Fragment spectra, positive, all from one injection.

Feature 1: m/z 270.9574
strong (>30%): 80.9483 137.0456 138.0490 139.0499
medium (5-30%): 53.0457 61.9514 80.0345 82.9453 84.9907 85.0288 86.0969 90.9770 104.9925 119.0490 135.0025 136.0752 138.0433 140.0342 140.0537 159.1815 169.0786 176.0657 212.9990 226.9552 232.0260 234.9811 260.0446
Likely inorganic or metal-containing ion. A better scan would help confirm this. Retention 0.3 min.

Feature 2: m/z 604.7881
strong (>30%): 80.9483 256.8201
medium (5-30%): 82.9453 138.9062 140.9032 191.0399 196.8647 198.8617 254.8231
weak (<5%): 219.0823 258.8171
Likely inorganic or metal-containing ion. Retention 0.2 min.

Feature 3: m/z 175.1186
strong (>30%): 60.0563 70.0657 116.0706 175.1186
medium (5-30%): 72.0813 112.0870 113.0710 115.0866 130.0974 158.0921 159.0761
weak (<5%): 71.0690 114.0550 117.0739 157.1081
Tentatively Arginine, NC(N)=NCCCC(N)C(=O)O (C6H14N4O2, [M+H]+). Likely class: Carboxylic acids and derivatives. Retention 0.2 min.
Peaks:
  70.0657: C4H8N+
  72.0813: C4H10N+
  112.0870: C5H10N3+ (loss of CH5NO2)
  113.0710: C5H9N2O+ (loss of CH6N2O)
  115.0866: C5H11N2O+ (loss of CH4N2O)
  116.0706: C5H10NO2+ (loss of CH5N3)
  130.0974: C5H12N3O+ (loss of CH3NO)
  157.1081: C6H13N4O+ (loss of H2O)
  158.0921: C6H12N3O2+ (loss of NH3)
  175.1186: C6H15N4O2+ precursor
Possible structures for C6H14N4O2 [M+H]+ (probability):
  Arginine, NC(N)=NCCCC(N)C(=O)O 68%
  something else 32%

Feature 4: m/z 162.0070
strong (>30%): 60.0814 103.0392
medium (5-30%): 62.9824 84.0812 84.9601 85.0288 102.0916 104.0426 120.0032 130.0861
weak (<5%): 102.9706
Likely inorganic or metal-containing ion. A better scan would help confirm this. Retention 0.2 min.

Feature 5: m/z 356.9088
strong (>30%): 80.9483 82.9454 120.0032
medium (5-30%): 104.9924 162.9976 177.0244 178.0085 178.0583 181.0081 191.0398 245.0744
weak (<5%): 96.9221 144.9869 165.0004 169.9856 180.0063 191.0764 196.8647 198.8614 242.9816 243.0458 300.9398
Likely inorganic or metal-containing ion. A better scan would help confirm this. Retention 0.2 min.

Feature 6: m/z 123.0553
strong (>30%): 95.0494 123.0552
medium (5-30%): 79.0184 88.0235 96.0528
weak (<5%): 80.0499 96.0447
Composition C6H7N2O+; not identified further. Retention 0.3 min.

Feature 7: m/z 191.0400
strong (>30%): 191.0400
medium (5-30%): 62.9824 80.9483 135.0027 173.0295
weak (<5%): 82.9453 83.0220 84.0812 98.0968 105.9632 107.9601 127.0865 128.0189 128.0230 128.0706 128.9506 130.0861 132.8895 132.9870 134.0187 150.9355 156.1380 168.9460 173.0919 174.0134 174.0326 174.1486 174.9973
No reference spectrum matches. Formula: undetermined. Losses from the precursor: NH3 to 174.0134, H2O to 173.0295. Retention 0.3 min.

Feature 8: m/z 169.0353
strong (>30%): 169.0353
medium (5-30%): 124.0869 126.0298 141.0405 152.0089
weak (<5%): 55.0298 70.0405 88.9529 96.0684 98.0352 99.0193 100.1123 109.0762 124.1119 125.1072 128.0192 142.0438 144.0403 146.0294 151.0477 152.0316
[M+H]+ of C5H4N4O3, probably Uric acid, O=c1[nH]c(=O)c2[nH]c(O)nc2[nH]1. Likely class: Imidazopyrimidines. Retention 0.3 min.
Peaks:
  98.0352: C3H4N3O+ (loss of C2HNO2)
  99.0193: C3H3N2O2+ (loss of C2H2N2O)
  126.0298: C4H4N3O2+ (loss of HNCO)
  141.0405: C4H5N4O2+ (loss of CO)
  169.0353: C5H5N4O3+ precursor
Possible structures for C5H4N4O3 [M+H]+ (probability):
  Uric acid, O=c1[nH]c(=O)c2[nH]c(O)nc2[nH]1 79%
  2,4-dihydro-1H-pyrazolo[4,3-d]pyrimidine-3,5,7-trione, O=c1[nH]c(=O)c2[nH][nH]c(=O)c2[nH]1 5%
  something else 16%

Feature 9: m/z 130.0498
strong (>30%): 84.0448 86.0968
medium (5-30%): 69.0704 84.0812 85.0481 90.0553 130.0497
Composition C5H8NO3+; not identified further. May be an in-source fragment. Some main peaks are unassigned, so the spectrum may be mixed. Retention 0.3 min.

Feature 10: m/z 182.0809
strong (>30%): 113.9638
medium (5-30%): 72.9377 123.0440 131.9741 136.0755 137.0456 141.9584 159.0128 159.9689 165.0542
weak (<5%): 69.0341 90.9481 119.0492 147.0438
Composition C9H12NO3+; not identified further. Some main peaks are unassigned, so the spectrum may be mixed. Retention 0.3 min.

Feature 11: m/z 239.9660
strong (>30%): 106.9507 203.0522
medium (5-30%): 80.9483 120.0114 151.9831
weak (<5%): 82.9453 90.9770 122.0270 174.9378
Likely inorganic or metal-containing ion. Retention 0.2 min.

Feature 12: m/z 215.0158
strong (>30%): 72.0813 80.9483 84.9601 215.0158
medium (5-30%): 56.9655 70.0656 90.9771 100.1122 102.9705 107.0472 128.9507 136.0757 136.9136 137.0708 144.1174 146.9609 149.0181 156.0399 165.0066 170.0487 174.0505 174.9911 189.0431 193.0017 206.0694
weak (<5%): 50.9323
Tentative composition C6H8NaO7+. A better scan would help confirm this. Some main peaks are unassigned, so the spectrum may be mixed. Retention 0.3 min.

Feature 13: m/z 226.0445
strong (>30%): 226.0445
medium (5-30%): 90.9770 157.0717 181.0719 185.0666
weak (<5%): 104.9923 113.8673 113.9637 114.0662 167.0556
Likely inorganic or metal-containing ion. A better scan would help confirm this. Retention 0.4 min.

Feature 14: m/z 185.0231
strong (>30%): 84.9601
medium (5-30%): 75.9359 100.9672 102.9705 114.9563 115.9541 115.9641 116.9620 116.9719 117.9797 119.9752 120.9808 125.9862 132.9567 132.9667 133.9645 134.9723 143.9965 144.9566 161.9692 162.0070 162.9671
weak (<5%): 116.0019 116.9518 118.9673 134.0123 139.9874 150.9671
Likely inorganic or metal-containing ion. Retention 0.2 min.

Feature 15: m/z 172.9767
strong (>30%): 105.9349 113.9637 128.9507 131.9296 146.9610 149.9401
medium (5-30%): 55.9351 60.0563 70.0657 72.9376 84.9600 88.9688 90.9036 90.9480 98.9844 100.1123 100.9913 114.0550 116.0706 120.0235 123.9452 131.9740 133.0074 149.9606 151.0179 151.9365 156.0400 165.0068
Likely inorganic or metal-containing ion. Retention 0.3 min.

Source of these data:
Organism or sample type: Homo sapiens
Instrument: Q Exactive
Material: blood plasma
Data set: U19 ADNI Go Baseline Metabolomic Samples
Keywords: plasma
MassIVE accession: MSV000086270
